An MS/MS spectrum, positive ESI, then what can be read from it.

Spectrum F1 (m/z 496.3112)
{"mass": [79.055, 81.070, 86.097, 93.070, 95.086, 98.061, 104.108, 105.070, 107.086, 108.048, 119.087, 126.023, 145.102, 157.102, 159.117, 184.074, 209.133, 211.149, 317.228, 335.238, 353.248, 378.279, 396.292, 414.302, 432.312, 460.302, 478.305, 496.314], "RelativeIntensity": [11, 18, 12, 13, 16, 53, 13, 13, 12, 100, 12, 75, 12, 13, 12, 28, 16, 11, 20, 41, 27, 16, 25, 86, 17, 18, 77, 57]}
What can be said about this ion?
[M+H]+ of C27H45NO5S; best candidate, uncertain: CC(CCC(=O)NCCS(C)=O)C1CCC2C3C(=O)CC4CC(O)CCC4(C)C3CC(O)C12C. Likely class: Steroids and steroid derivatives. A better scan would help confirm this. Estimated probability 0.59. RT 5.1 min.
Peak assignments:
- m/z 496.314 C27H46NO5S+ precursor
- m/z 432.312 C26H42NO4+
- m/z 414.302 C26H40NO3+
- m/z 378.279 C26H36NO+
- m/z 353.248 C24H33O2+
- m/z 335.238 C24H31O+
- m/z 317.228 C24H29+
- m/z 211.149 C16H19+
- m/z 209.133 C16H17+
- m/z 184.074 C9H12O4+•
- m/z 159.117 C12H15+
- m/z 157.102 C12H13+
- m/z 145.102 C11H13+
- m/z 126.023 C2H8NO3S+
- m/z 119.087 C9H11+
- m/z 108.048 C3H10NOS+
- m/z 107.086 C8H11+
- m/z 105.070 C8H9+
- m/z 104.108 C5H14NO+
- m/z 98.061 C5H8NO+
- m/z 95.086 C7H11+
- m/z 93.070 C7H9+
- m/z 86.097 C5H12N+
- m/z 81.070 C6H9+
- m/z 79.055 C6H7+
Candidates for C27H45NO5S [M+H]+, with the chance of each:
- 59% CC(CCC(=O)NCCS(C)=O)C1CCC2C3C(=O)CC4CC(O)CCC4(C)C3CC(O)C12C
- 41% none of these

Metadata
Species: Mus musculus
Mass spectrometer: Q Exactive
This injection: material: feces; method: Q Exactive; strain: C57BL/6J
Data set: Hyperglycemic Gut Antibiotic Resilience
